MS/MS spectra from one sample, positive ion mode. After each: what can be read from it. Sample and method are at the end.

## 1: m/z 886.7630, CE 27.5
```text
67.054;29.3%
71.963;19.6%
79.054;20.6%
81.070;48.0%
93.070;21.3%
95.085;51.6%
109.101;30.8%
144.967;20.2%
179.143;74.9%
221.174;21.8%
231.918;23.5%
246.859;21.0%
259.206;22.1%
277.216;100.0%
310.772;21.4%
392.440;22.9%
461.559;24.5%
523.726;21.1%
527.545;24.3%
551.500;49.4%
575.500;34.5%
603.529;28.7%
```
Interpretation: Small ions: 109.101 C8H13+, 95.085 C7H11+, 93.070 C7H9+, 81.070 C6H9+, 79.054 C6H7+, 67.054 C5H7+.

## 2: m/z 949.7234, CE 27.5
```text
67.054;100.0% = C5H7+
69.070;26.9% = C5H9+
74.096;69.3%
79.054;60.4% = C6H7+
81.070;95.6% = C6H9+
83.085;19.6% = C6H11+
85.101;23.5% = C6H13+
91.054;83.6% = C7H7+
93.070;65.8% = C7H9+
95.085;68.6% = C7H11+
105.070;50.8% = C8H9+
107.086;27.0% = C8H11+
109.101;34.0% = C8H13+
117.070;24.7% = C9H9+
119.085;43.2% = C9H11+
121.101;22.6% = C9H13+
131.085;31.9% = C10H11+
133.101;33.7% = C10H13+
147.117;20.6% = C11H15+
621.482;20.5%
645.481;22.3%
949.730;48.5% = precursor
```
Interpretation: Best ion formula, uncertain: C61H98NaO6+.

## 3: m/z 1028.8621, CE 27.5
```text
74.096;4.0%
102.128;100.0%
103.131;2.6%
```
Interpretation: Best ion formula, uncertain: C67H114NO6+. Class: Glycerolipids.

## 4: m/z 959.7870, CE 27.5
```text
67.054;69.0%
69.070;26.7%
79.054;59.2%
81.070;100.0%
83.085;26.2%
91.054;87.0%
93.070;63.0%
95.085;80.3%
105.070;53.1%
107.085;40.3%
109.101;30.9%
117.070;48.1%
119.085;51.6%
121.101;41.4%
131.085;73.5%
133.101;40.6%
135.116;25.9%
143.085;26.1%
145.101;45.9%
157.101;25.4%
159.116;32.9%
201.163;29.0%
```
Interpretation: Small ions: 159.116 C12H15+, 157.101 C12H13+, 145.101 C11H13+, 143.085 C11H11+, 135.116 C10H15+, 133.101 C10H13+, 131.085 C10H11+, 121.101 C9H13+, 119.085 C9H11+, 117.070 C9H9+, 109.101 C8H13+, 107.085 C8H11+, 105.070 C8H9+, 95.085 C7H11+, 93.070 C7H9+, 91.054 C7H7+, 83.085 C6H11+, 81.070 C6H9+, 79.054 C6H7+, 69.070 C5H9+, 67.054 C5H7+.

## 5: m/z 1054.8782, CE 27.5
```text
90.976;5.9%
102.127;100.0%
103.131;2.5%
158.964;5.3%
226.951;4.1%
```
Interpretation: Best ion formula, uncertain: C69H116NO6+.

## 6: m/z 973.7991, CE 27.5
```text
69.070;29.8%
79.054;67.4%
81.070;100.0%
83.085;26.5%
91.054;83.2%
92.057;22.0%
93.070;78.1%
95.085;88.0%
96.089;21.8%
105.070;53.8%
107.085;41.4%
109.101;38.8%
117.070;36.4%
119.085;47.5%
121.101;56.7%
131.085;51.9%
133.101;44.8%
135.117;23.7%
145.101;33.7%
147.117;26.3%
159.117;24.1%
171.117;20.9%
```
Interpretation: Small ions: 171.117 C13H15+, 159.117 C12H15+, 147.117 C11H15+, 145.101 C11H13+, 135.117 C10H15+, 133.101 C10H13+, 131.085 C10H11+, 121.101 C9H13+, 119.085 C9H11+, 117.070 C9H9+, 109.101 C8H13+, 107.085 C8H11+, 105.070 C8H9+, 95.085 C7H11+, 93.070 C7H9+, 91.054 C7H7+, 83.085 C6H11+, 81.070 C6H9+, 79.054 C6H7+, 69.070 C5H9+.

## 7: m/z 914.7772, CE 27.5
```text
67.054;16.3% = C5H7+
69.070;14.3% = C5H9+
71.085;3.7%
79.054;6.8% = C6H7+
81.070;23.8% = C6H9+
83.085;12.7% = C6H11+
88.076;51.5% = C4H10NO+
88.112;100.0% = C5H14N+
93.070;10.5% = C7H9+
95.085;23.1% = C7H11+
97.101;8.9% = C7H13+
107.085;7.1% = C8H11+
109.101;12.9% = C8H13+
111.117;3.9%
121.101;11.5% = C9H13+
123.117;3.4%
135.117;11.4% = C10H15+
149.132;4.7% = C11H17+
265.252;4.2% = C18H33O+
601.518;10.3% = C39H69O4+
603.533;65.6% = C39H71O4+
604.537;6.9%
```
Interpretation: Best ion formula, uncertain: C57H104NO7+. This ion alone may not settle the call.

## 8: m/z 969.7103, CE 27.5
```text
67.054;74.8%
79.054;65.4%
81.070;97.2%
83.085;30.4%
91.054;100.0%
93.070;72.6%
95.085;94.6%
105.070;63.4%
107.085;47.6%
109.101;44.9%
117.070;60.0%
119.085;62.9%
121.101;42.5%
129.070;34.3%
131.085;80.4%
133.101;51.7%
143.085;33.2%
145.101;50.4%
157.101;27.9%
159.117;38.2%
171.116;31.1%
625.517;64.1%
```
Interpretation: Small ions: 171.116 C13H15+, 159.117 C12H15+, 157.101 C12H13+, 145.101 C11H13+, 143.085 C11H11+, 133.101 C10H13+, 131.085 C10H11+, 129.070 C10H9+, 121.101 C9H13+, 119.085 C9H11+, 117.070 C9H9+, 109.101 C8H13+, 107.085 C8H11+, 105.070 C8H9+, 95.085 C7H11+, 93.070 C7H9+, 91.054 C7H7+, 83.085 C6H11+, 81.070 C6H9+, 79.054 C6H7+, 67.054 C5H7+.

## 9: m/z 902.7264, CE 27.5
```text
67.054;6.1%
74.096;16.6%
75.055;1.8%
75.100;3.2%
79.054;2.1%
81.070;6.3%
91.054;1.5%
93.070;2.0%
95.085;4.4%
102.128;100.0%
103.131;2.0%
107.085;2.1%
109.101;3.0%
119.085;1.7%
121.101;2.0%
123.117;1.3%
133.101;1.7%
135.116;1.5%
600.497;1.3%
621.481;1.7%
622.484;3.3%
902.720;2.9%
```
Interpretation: Best ion formula, uncertain: C57H98NaO6+. The selected precursor is its M+1 isotope peak.

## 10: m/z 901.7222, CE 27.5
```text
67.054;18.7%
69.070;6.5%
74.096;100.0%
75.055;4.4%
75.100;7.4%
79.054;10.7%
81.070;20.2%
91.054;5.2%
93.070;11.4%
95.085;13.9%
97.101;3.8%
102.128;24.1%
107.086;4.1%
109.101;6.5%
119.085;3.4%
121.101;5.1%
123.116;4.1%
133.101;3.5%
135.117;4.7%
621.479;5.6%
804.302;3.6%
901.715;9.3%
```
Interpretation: Best ion formula, uncertain: C57H98NaO6+. Much of the strong signal is not assigned to this ion.

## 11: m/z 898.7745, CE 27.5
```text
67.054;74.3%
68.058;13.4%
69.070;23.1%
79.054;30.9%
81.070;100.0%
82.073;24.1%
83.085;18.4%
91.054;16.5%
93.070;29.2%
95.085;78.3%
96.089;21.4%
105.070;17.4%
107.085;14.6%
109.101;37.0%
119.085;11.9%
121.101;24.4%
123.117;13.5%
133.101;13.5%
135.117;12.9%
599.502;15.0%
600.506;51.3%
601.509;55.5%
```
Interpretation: Best ion formula, uncertain: C57H102NO6+.

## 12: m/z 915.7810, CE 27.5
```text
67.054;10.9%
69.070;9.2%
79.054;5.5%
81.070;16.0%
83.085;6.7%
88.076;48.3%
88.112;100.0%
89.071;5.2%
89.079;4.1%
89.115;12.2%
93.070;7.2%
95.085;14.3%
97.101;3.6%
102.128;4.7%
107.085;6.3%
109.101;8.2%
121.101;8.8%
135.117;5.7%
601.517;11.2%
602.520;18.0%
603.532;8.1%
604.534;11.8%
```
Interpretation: Small ions: 135.117 C10H15+, 121.101 C9H13+, 109.101 C8H13+, 107.085 C8H11+, 95.085 C7H11+, 93.070 C7H9+, 89.071 C3H9N2O+, 88.112 C5H14N+, 88.076 C4H10NO+, 83.085 C6H11+, 81.070 C6H9+, 79.054 C6H7+, 69.070 C5H9+, 67.054 C5H7+.

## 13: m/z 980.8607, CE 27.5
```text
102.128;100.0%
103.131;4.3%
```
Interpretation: Best ion formula, uncertain: C63H114NO6+.

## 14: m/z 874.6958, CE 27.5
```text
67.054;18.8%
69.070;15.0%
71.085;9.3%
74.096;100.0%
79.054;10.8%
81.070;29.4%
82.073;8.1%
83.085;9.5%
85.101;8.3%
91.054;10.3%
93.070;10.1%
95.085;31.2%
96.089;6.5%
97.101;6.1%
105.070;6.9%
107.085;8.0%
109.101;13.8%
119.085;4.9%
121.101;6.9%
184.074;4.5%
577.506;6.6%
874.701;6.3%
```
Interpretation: Small ions: 121.101 C9H13+, 109.101 C8H13+, 107.085 C8H11+, 105.070 C8H9+, 97.101 C7H13+, 95.085 C7H11+, 93.070 C7H9+, 91.054 C7H7+, 85.101 C6H13+, 83.085 C6H11+, 81.070 C6H9+, 79.054 C6H7+, 74.096 C4H12N+, 71.085 C5H11+, 69.070 C5H9+, 67.054 C5H7+.

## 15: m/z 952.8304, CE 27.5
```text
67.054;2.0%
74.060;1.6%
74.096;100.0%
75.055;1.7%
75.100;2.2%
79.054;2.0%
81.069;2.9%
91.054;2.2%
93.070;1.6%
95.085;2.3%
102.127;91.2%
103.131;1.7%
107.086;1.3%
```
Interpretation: Best ion formula, uncertain: C61H110NO6+.

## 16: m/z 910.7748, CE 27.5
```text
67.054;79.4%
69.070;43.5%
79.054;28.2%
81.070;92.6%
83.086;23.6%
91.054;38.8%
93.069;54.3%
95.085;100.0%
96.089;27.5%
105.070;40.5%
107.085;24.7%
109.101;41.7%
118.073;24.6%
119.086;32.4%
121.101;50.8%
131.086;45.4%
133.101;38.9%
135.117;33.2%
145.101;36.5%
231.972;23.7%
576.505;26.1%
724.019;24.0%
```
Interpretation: Best ion formula, uncertain: C58H102NO6+. Class: Glycerolipids. The selected precursor is its M+2 isotope peak.

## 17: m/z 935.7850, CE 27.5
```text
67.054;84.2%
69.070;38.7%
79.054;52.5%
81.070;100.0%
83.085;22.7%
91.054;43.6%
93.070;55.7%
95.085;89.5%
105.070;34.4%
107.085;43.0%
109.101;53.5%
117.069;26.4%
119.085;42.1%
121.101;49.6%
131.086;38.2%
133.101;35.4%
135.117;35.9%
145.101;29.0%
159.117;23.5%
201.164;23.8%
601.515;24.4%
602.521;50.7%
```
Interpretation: Best ion formula, uncertain: C60H104NO6+.

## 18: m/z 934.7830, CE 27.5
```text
67.054;67.6% = C5H7+
69.070;29.9% = C5H9+
79.054;35.5% = C6H7+
81.070;100.0% = C6H9+
83.085;27.5% = C6H11+
91.054;39.8% = C7H7+
93.070;54.1% = C7H9+
95.085;73.1% = C7H11+
97.101;18.5% = C7H13+
105.070;25.5% = C8H9+
107.085;32.3% = C8H11+
109.101;33.6% = C8H13+
117.070;23.6% = C9H9+
119.085;25.3% = C9H11+
121.101;38.0% = C9H13+
131.085;40.0% = C10H11+
133.101;25.8% = C10H13+
135.117;25.4% = C10H15+
145.101;23.3% = C11H13+
159.117;18.6% = C12H15+
201.163;28.1% = C15H21+
601.519;45.8% = C39H69O4+
```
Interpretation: Best ion formula, uncertain: C60H104NO6+.

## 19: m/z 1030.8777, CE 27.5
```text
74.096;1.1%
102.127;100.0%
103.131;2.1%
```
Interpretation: Best ion formula, uncertain: C67H116NO6+. Class: Glycerolipids.

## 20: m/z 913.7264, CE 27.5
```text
67.054;51.1% = C5H7+
69.070;20.5% = C5H9+
71.086;14.2% = C5H11+
79.054;29.7% = C6H7+
81.070;68.7% = C6H9+
83.085;25.0% = C6H11+
85.101;17.3% = C6H13+
88.076;15.0%
88.112;38.5%
91.054;20.9% = C7H7+
93.070;26.9% = C7H9+
95.085;45.4% = C7H11+
97.101;16.7% = C7H13+
107.085;17.3% = C8H11+
109.101;34.3% = C8H13+
119.085;14.2% = C9H11+
135.117;20.8% = C10H15+
577.515;16.3% = C35H70NaO4+
603.535;100.0% = C39H71O4+
```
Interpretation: Best ion formula, uncertain: C58H98NaO6+.

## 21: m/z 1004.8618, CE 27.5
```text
74.096;3.1%
102.128;100.0% = C6H16N+
103.131;1.6%
```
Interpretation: Best ion formula, uncertain: C65H114NO6+.

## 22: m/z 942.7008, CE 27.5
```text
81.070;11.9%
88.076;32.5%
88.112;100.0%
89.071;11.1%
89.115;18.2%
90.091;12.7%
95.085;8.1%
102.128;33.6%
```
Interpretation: Small ions: 102.128 C6H16N+, 95.085 C7H11+, 90.091 C4H12NO+, 89.071 C3H9N2O+, 88.112 C5H14N+, 88.076 C4H10NO+, 81.070 C6H9+.
